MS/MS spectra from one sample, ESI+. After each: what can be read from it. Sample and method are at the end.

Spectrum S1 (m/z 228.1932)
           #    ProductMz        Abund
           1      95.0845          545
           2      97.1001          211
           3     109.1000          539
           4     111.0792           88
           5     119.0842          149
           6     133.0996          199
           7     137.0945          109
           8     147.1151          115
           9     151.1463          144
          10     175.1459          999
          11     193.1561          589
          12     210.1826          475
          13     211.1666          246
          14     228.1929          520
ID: Precursor loses NH3 to 211.1666, H2O to 210.1826, H2O + NH3 to 193.1561. Retention 26.7 min.

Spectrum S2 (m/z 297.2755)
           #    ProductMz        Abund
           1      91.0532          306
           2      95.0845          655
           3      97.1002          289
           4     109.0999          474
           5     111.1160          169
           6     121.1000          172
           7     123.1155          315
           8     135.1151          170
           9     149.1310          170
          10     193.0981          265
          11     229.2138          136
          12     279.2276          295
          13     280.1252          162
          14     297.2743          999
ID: Precursor loses C5H8 to 229.2138. Retention 28.1 min.

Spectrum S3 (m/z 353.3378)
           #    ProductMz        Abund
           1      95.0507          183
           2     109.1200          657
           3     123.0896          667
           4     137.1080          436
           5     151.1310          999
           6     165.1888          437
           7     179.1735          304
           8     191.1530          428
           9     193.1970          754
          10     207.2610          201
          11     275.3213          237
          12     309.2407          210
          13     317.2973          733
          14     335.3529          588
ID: Fragments with one fitting formula: 137.1080 C8H13N2+. Retention 24.2 min.

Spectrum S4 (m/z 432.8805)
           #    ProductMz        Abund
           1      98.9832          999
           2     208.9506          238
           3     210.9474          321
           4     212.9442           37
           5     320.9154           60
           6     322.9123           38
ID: Likely inorganic or metal-containing ion. Confidence 0.80. Retention 25.8 min.

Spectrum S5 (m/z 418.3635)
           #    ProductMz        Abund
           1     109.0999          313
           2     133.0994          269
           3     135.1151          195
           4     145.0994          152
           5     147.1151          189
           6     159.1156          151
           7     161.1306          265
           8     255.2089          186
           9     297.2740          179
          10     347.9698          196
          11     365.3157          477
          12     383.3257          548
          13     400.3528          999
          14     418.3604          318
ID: Formula candidates: C22H48N3O4+ 0.50. If right, neutral C22H47N3O4, [M+H]+. Under C22H48N3O4+: peaks explained: 400.3528 C22H46N3O3+, 383.3257 C22H43N2O3+, 365.3157 C22H41N2O2+. Precursor loses H2O to 400.3528, H2O + NH3 to 383.3257. Retention 24.8 min.

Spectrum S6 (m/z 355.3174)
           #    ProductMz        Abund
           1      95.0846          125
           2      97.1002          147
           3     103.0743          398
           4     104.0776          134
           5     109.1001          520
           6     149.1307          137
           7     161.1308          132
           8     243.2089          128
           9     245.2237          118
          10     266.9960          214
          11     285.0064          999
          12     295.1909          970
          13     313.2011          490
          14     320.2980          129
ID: Fragments with one fitting formula: 95.0846 C7H11+. Retention 24.7 min.

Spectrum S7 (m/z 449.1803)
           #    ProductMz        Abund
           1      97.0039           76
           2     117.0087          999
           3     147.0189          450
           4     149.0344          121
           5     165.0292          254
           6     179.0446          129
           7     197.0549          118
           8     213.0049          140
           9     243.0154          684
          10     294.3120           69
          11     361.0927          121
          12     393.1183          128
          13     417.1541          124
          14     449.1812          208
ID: Formula candidates: C20H31N2NaO6P+ 0.12. Precursor loses CH4O to 417.1541, C4H8 to 393.1183. Retention 26.5 min.

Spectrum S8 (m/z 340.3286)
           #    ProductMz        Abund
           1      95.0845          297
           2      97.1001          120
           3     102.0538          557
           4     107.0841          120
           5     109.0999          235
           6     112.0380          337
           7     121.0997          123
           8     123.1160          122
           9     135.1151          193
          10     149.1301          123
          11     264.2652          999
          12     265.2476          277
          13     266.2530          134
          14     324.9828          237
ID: Fragments with one fitting formula: 123.1160 C9H15+. Retention 25.1 min.

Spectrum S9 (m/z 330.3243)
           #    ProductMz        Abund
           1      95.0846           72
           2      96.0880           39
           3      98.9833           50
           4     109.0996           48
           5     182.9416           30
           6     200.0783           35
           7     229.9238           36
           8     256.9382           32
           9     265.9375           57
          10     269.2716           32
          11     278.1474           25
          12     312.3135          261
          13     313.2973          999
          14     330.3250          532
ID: Precursor loses NH3 to 313.2973, H2O to 312.3135. Retention 28.8 min.

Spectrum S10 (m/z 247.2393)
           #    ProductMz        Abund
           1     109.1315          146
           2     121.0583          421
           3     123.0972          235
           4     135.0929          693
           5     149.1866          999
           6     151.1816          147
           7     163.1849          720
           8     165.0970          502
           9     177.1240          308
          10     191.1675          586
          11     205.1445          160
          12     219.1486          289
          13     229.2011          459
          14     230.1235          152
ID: Ion formula probably C16H32Na+. This ion alone may not settle the call. Some main peaks are unassigned, so the spectrum may be mixed. Retention 25.1 min.

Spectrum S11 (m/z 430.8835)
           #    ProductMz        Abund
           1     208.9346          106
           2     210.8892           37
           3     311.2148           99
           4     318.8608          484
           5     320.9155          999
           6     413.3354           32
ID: Likely inorganic or metal-containing ion. Confidence 0.65. Retention 25.5 min.

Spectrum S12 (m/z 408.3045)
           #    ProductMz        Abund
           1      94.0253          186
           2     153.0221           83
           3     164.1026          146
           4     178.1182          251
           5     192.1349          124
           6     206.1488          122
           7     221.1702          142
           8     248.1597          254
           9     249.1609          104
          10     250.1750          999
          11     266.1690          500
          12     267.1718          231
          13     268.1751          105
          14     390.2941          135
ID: Formula candidates: C23H42N3OS+ 0.08. Precursor loses H2O to 390.2941. Retention 26.8 min.

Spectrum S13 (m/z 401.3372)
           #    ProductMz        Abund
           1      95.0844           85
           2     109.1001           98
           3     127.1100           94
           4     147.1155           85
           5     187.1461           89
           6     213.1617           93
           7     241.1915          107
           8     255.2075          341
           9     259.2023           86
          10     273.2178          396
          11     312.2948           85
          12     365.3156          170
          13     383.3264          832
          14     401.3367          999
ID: Formula candidates: C22H45N2O4+ 0.90. If right, neutral C22H44N2O4, [M+H]+. Under C22H45N2O4+: assigned ions: 383.3264 C22H43N2O3+, 365.3156 C22H41N2O2+, 273.2178 C14H29N2O3+, 259.2023 C13H27N2O3+, 255.2075 C14H27N2O2+, 241.1915 C13H25N2O2+. Precursor loses H2O to 383.3264, 2 H2O to 365.3156. Retention 24.8 min.

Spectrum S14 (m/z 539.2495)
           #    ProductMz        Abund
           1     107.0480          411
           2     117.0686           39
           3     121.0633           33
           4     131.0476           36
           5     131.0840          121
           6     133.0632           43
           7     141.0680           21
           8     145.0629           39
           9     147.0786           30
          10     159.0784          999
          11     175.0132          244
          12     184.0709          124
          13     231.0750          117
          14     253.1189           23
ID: Likely Siponimod, CCc1cc(C(C)=NOCc2ccc(C3CCCCC3)c(C(F)(F)F)c2)ccc1CN1CC(C(=O)O)C1 (C29H35F3N2O3, [M+Na]+). Class: Benzene and substituted derivatives. This scan alone may not settle the call. Confidence 0.89. Retention 25.1 min.
Fragment ions: 133.0632 = C7H10NaO+
Structure candidates for C29H35F3N2O3 [M+Na]+, most likely first: Siponimod, CCc1cc(C(C)=NOCc2ccc(C3CCCCC3)c(C(F)(F)F)c2)ccc1CN1CC(C(=O)O)C1: 0.89; not listed: 0.11

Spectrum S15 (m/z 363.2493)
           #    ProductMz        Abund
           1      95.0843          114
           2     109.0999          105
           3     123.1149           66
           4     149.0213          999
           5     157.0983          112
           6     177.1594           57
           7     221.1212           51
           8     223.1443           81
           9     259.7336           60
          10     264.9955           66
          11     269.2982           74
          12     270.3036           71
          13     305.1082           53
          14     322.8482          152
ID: Ion C20H36NaO4+, likely [M+Na]+ of C20H36O4; structure open. This scan alone may not settle the call. Confidence 0.73. Retention 26.5 min.
Fragment ions: 149.0213 = C6H6NaO3+
Structure candidates for C20H36O4 [M+Na]+, most likely first: Bis(2-ethylhexyl), CCCCC(CC)COC(=O)C=CC(=O)OCC(CC)CCCC: 0.30; bis(6-methylheptyl) (Z)-but-2-enedioate, CC(C)CCCCCOC(=O)C=CC(=O)OCCCCCC(C)C: 0.11; 2-Butenedioic acid (2Z)-, dioctyl ester, CCCCCCCCOC(=O)C=CC(=O)OCCCCCCCC: 0.07; not listed: 0.52

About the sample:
Organism or sample type: Homo sapiens
Acquired on: LTQ Orbitrap Velos
Study design: Human Calu-3 lung cells were infected with pandemic H1N1 influenza virus (Cal04) or mock-infected, and lipids were profiled over a time course. Five biological replicates per condition and time point were collected.
Treatment: pandemic H1N1 influenza virus (Cal04)
Time: 24 h
Strain: Calu-3
Material: cultured lung cells, lipid extract
Extract: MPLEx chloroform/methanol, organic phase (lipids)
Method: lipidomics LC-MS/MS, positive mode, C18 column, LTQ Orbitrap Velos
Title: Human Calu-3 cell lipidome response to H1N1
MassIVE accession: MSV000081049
